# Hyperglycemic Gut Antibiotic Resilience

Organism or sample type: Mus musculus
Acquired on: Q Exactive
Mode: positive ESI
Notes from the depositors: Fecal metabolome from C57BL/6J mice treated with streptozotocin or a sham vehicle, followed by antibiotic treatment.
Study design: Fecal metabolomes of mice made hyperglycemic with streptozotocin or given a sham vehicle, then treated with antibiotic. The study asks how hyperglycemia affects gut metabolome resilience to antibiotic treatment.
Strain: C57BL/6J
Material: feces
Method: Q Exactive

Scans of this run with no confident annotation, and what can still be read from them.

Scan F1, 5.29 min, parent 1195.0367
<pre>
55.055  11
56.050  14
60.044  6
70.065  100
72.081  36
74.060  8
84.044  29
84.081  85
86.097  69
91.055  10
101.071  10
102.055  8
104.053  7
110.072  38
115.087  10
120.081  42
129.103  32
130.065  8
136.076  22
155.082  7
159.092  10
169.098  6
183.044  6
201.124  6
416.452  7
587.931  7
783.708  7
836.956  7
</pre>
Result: Small ions: 169.098 C8H13N2O2+, 159.092 C10H11N2+, 155.082 C7H11N2O2+, 136.076 C8H10NO+, 130.065 C9H8N+, 129.103 C6H13N2O+, 120.081 C8H10N+, 115.087 C5H11N2O+, 110.072 C5H8N3+, 102.055 C4H8NO2+, 101.071 C4H9N2O+, 91.055 C7H7+, 86.097 C5H12N+, 84.081 C5H10N+, 84.044 C4H6NO+, 74.060 C3H8NO+, 72.081 C4H10N+, 70.065 C4H8N+, 60.044 C2H6NO+, 56.050 C3H6N+, 55.055 C4H7+. Commonly read as 136.076 (tyrosine immonium), 120.081 (phenylalanine immonium), 110.072 (histidine immonium), though other structures fit.

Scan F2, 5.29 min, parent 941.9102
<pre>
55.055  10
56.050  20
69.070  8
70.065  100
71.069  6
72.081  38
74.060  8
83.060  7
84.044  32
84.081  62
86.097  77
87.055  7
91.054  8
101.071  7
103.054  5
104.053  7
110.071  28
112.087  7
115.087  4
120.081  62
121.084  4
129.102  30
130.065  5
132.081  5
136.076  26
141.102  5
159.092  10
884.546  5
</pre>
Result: Small ions: 159.092 C10H11N2+, 141.102 C7H13N2O+, 136.076 C8H10NO+, 129.102 C6H13N2O+, 120.081 C8H10N+, 112.087 C5H10N3+, 110.071 C5H8N3+, 101.071 C4H9N2O+, 91.054 C7H7+, 87.055 C3H7N2O+, 86.097 C5H12N+, 84.081 C5H10N+, 84.044 C4H6NO+, 83.060 C4H7N2+, 74.060 C3H8NO+, 72.081 C4H10N+, 70.065 C4H8N+, 69.070 C5H9+, 56.050 C3H6N+, 55.055 C4H7+. Commonly read as 136.076 (tyrosine immonium), 120.081 (phenylalanine immonium), 110.071 (histidine immonium), though other structures fit.

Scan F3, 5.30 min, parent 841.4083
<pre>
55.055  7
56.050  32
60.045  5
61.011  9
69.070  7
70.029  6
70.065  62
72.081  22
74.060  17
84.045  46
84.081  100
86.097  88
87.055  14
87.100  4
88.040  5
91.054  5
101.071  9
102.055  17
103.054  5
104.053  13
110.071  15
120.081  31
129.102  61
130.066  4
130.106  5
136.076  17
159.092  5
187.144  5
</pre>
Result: Small ions: 136.076 C8H10NO+, 129.102 C6H13N2O+, 120.081 C8H10N+, 110.071 C5H8N3+, 102.055 C4H8NO2+, 101.071 C4H9N2O+, 87.055 C3H7N2O+, 86.097 C5H12N+, 84.081 C5H10N+, 84.045 C4H6NO+, 74.060 C3H8NO+, 72.081 C4H10N+, 70.065 C4H8N+, 70.029 C3H4NO+, 69.070 C5H9+, 56.050 C3H6N+, 55.055 C4H7+. Commonly read as 136.076 (tyrosine immonium), 120.081 (phenylalanine immonium), 110.071 (histidine immonium), though other structures fit.

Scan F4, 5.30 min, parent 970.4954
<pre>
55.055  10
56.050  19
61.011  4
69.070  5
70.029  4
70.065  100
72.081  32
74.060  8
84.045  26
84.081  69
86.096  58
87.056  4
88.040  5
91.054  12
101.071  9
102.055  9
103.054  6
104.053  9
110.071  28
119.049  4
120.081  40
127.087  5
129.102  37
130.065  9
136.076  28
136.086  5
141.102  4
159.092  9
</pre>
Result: Small ions: 159.092 C10H11N2+, 136.076 C8H10NO+, 130.065 C9H8N+, 129.102 C6H13N2O+, 127.087 C6H11N2O+, 120.081 C8H10N+, 110.071 C5H8N3+, 103.054 C8H7+, 102.055 C4H8NO2+, 101.071 C4H9N2O+, 91.054 C7H7+, 86.096 C5H12N+, 84.081 C5H10N+, 84.045 C4H6NO+, 74.060 C3H8NO+, 72.081 C4H10N+, 70.065 C4H8N+, 69.070 C5H9+, 56.050 C3H6N+, 55.055 C4H7+. Commonly read as 136.076 (tyrosine immonium), 120.081 (phenylalanine immonium), 110.071 (histidine immonium), though other structures fit.

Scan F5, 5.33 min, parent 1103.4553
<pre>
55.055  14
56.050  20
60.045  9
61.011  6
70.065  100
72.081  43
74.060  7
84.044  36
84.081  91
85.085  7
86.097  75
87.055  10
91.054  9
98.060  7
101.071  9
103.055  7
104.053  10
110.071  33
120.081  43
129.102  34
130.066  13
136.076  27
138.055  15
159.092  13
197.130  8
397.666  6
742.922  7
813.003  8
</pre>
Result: Small ions: 159.092 C10H11N2+, 138.055 C7H8NO2+, 136.076 C8H10NO+, 130.066 C9H8N+, 129.102 C6H13N2O+, 120.081 C8H10N+, 110.071 C5H8N3+, 103.055 C8H7+, 101.071 C4H9N2O+, 98.060 C5H8NO+, 91.054 C7H7+, 87.055 C3H7N2O+, 86.097 C5H12N+, 84.081 C5H10N+, 84.044 C4H6NO+, 74.060 C3H8NO+, 72.081 C4H10N+, 70.065 C4H8N+, 60.045 C2H6NO+, 56.050 C3H6N+, 55.055 C4H7+. Commonly read as 136.076 (tyrosine immonium), 120.081 (phenylalanine immonium), 110.071 (histidine immonium), though other structures fit.

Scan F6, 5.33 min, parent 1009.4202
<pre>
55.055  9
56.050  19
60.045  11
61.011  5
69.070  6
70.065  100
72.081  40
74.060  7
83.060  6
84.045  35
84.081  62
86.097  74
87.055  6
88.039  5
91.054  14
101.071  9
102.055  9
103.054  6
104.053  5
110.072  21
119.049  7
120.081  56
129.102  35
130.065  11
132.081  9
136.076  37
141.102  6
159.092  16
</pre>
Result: Small ions: 159.092 C10H11N2+, 141.102 C7H13N2O+, 136.076 C8H10NO+, 132.081 C9H10N+, 130.065 C9H8N+, 129.102 C6H13N2O+, 120.081 C8H10N+, 110.072 C5H8N3+, 103.054 C8H7+, 102.055 C4H8NO2+, 101.071 C4H9N2O+, 91.054 C7H7+, 87.055 C3H7N2O+, 86.097 C5H12N+, 84.081 C5H10N+, 84.045 C4H6NO+, 83.060 C4H7N2+, 74.060 C3H8NO+, 72.081 C4H10N+, 70.065 C4H8N+, 69.070 C5H9+, 60.045 C2H6NO+, 56.050 C3H6N+, 55.055 C4H7+. Commonly read as 159.092 (tryptophan immonium), 136.076 (tyrosine immonium), 120.081 (phenylalanine immonium), though other structures fit.

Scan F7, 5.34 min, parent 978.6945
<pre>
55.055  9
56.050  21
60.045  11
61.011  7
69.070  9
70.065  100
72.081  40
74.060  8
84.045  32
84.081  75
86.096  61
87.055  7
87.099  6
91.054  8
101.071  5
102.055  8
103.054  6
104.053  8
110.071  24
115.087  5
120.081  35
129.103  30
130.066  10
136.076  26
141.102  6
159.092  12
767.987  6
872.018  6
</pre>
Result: Small ions: 159.092 C10H11N2+, 141.102 C7H13N2O+, 136.076 C8H10NO+, 130.066 C9H8N+, 129.103 C6H13N2O+, 120.081 C8H10N+, 115.087 C5H11N2O+, 110.071 C5H8N3+, 103.054 C8H7+, 102.055 C4H8NO2+, 101.071 C4H9N2O+, 91.054 C7H7+, 87.055 C3H7N2O+, 86.096 C5H12N+, 84.081 C5H10N+, 84.045 C4H6NO+, 74.060 C3H8NO+, 72.081 C4H10N+, 70.065 C4H8N+, 69.070 C5H9+, 60.045 C2H6NO+, 56.050 C3H6N+, 55.055 C4H7+. Commonly read as 136.076 (tyrosine immonium), 120.081 (phenylalanine immonium), 110.071 (histidine immonium), though other structures fit.

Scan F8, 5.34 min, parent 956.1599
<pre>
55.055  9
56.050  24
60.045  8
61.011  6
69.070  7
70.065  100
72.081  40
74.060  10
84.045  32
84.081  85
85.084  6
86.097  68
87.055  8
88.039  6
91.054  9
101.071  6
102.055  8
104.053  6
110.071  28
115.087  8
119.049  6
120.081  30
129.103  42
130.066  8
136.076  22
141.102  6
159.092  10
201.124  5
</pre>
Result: Small ions: 159.092 C10H11N2+, 136.076 C8H10NO+, 130.066 C9H8N+, 129.103 C6H13N2O+, 120.081 C8H10N+, 115.087 C5H11N2O+, 110.071 C5H8N3+, 102.055 C4H8NO2+, 101.071 C4H9N2O+, 91.054 C7H7+, 88.039 C3H6NO2+, 87.055 C3H7N2O+, 86.097 C5H12N+, 84.081 C5H10N+, 84.045 C4H6NO+, 74.060 C3H8NO+, 72.081 C4H10N+, 70.065 C4H8N+, 69.070 C5H9+, 60.045 C2H6NO+, 56.050 C3H6N+, 55.055 C4H7+. Commonly read as 136.076 (tyrosine immonium), 120.081 (phenylalanine immonium), 110.071 (histidine immonium), though other structures fit.

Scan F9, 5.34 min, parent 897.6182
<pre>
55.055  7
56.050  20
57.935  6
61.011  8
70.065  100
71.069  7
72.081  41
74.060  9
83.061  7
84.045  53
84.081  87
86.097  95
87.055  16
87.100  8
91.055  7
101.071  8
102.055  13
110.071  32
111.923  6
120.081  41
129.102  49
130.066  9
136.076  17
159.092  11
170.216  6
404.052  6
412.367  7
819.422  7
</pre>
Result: Small ions: 159.092 C10H11N2+, 136.076 C8H10NO+, 130.066 C9H8N+, 129.102 C6H13N2O+, 120.081 C8H10N+, 110.071 C5H8N3+, 102.055 C4H8NO2+, 101.071 C4H9N2O+, 91.055 C7H7+, 87.055 C3H7N2O+, 86.097 C5H12N+, 84.081 C5H10N+, 84.045 C4H6NO+, 83.061 C4H7N2+, 74.060 C3H8NO+, 72.081 C4H10N+, 70.065 C4H8N+, 56.050 C3H6N+, 55.055 C4H7+. Commonly read as 136.076 (tyrosine immonium), 120.081 (phenylalanine immonium), 110.071 (histidine immonium), though other structures fit.

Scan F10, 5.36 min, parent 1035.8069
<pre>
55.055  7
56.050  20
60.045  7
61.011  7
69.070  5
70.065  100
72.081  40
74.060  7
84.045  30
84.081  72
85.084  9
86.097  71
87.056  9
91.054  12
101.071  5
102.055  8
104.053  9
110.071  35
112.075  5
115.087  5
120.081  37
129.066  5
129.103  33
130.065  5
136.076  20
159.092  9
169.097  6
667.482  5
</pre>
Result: Small ions: 159.092 C10H11N2+, 136.076 C8H10NO+, 130.065 C9H8N+, 129.103 C6H13N2O+, 129.066 C5H9N2O2+, 120.081 C8H10N+, 110.071 C5H8N3+, 102.055 C4H8NO2+, 91.054 C7H7+, 87.056 C3H7N2O+, 86.097 C5H12N+, 84.081 C5H10N+, 84.045 C4H6NO+, 74.060 C3H8NO+, 72.081 C4H10N+, 70.065 C4H8N+, 69.070 C5H9+, 60.045 C2H6NO+, 56.050 C3H6N+, 55.055 C4H7+. Commonly read as 136.076 (tyrosine immonium), 120.081 (phenylalanine immonium), 110.071 (histidine immonium), though other structures fit.

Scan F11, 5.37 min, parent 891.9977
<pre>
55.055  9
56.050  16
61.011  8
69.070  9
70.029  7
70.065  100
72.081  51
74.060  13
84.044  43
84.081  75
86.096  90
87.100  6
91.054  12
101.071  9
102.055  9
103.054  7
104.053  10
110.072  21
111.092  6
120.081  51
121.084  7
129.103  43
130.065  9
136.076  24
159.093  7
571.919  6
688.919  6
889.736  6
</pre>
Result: Small ions: 136.076 C8H10NO+, 130.065 C9H8N+, 129.103 C6H13N2O+, 120.081 C8H10N+, 111.092 C6H11N2+, 110.072 C5H8N3+, 103.054 C8H7+, 102.055 C4H8NO2+, 101.071 C4H9N2O+, 91.054 C7H7+, 86.096 C5H12N+, 84.081 C5H10N+, 84.044 C4H6NO+, 74.060 C3H8NO+, 72.081 C4H10N+, 70.065 C4H8N+, 70.029 C3H4NO+, 69.070 C5H9+, 56.050 C3H6N+, 55.055 C4H7+. Commonly read as 136.076 (tyrosine immonium), 120.081 (phenylalanine immonium), 110.072 (histidine immonium), though other structures fit.

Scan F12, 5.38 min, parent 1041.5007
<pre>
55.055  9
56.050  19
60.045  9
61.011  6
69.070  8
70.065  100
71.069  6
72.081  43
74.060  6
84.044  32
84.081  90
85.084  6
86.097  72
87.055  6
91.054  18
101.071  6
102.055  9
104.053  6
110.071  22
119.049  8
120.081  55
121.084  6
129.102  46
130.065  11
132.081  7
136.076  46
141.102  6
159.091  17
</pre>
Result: Small ions: 159.091 C10H11N2+, 141.102 C7H13N2O+, 136.076 C8H10NO+, 132.081 C9H10N+, 130.065 C9H8N+, 129.102 C6H13N2O+, 120.081 C8H10N+, 110.071 C5H8N3+, 102.055 C4H8NO2+, 101.071 C4H9N2O+, 91.054 C7H7+, 87.055 C3H7N2O+, 86.097 C5H12N+, 84.081 C5H10N+, 84.044 C4H6NO+, 74.060 C3H8NO+, 72.081 C4H10N+, 70.065 C4H8N+, 69.070 C5H9+, 60.045 C2H6NO+, 56.050 C3H6N+, 55.055 C4H7+. Commonly read as 159.091 (tryptophan immonium), 136.076 (tyrosine immonium), 120.081 (phenylalanine immonium), though other structures fit.

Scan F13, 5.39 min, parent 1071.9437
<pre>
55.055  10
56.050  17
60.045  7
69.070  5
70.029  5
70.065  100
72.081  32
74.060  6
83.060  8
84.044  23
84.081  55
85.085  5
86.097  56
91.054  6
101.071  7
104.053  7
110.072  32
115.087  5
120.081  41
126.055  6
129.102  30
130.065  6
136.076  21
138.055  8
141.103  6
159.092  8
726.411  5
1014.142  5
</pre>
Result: Small ions: 159.092 C10H11N2+, 141.103 C7H13N2O+, 136.076 C8H10NO+, 130.065 C9H8N+, 126.055 C6H8NO2+, 120.081 C8H10N+, 115.087 C5H11N2O+, 110.072 C5H8N3+, 101.071 C4H9N2O+, 91.054 C7H7+, 86.097 C5H12N+, 84.081 C5H10N+, 84.044 C4H6NO+, 83.060 C4H7N2+, 74.060 C3H8NO+, 72.081 C4H10N+, 70.065 C4H8N+, 70.029 C3H4NO+, 60.045 C2H6NO+, 56.050 C3H6N+, 55.055 C4H7+. Commonly read as 136.076 (tyrosine immonium), 120.081 (phenylalanine immonium), 110.072 (histidine immonium), though other structures fit.

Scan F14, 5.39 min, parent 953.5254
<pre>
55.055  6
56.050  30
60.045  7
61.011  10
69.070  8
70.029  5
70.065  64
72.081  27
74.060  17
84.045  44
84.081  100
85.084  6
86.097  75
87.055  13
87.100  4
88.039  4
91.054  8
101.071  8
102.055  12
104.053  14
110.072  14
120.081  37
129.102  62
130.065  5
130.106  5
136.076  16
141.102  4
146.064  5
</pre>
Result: Small ions: 136.076 C8H10NO+, 130.065 C9H8N+, 129.102 C6H13N2O+, 120.081 C8H10N+, 110.072 C5H8N3+, 102.055 C4H8NO2+, 101.071 C4H9N2O+, 91.054 C7H7+, 87.055 C3H7N2O+, 86.097 C5H12N+, 84.081 C5H10N+, 84.045 C4H6NO+, 74.060 C3H8NO+, 72.081 C4H10N+, 70.065 C4H8N+, 70.029 C3H4NO+, 69.070 C5H9+, 60.045 C2H6NO+, 56.050 C3H6N+, 55.055 C4H7+. Commonly read as 136.076 (tyrosine immonium), 120.081 (phenylalanine immonium), 86.097 (leucine or isoleucine immonium), though other structures fit.

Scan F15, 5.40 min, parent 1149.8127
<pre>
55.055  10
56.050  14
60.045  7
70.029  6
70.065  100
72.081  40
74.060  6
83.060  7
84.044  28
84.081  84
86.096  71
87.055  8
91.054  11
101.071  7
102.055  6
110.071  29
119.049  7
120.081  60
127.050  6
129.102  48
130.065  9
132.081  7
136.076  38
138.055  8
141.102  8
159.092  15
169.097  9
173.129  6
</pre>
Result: Small ions: 173.129 C8H17N2O2+, 169.097 C8H13N2O2+, 159.092 C10H11N2+, 141.102 C7H13N2O+, 138.055 C7H8NO2+, 136.076 C8H10NO+, 132.081 C9H10N+, 130.065 C9H8N+, 129.102 C6H13N2O+, 127.050 C5H7N2O2+, 120.081 C8H10N+, 110.071 C5H8N3+, 102.055 C4H8NO2+, 101.071 C4H9N2O+, 91.054 C7H7+, 87.055 C3H7N2O+, 86.096 C5H12N+, 84.081 C5H10N+, 84.044 C4H6NO+, 83.060 C4H7N2+, 74.060 C3H8NO+, 72.081 C4H10N+, 70.065 C4H8N+, 70.029 C3H4NO+, 60.045 C2H6NO+, 56.050 C3H6N+, 55.055 C4H7+. Commonly read as 159.092 (tryptophan immonium), 136.076 (tyrosine immonium), 120.081 (phenylalanine immonium), though other structures fit.
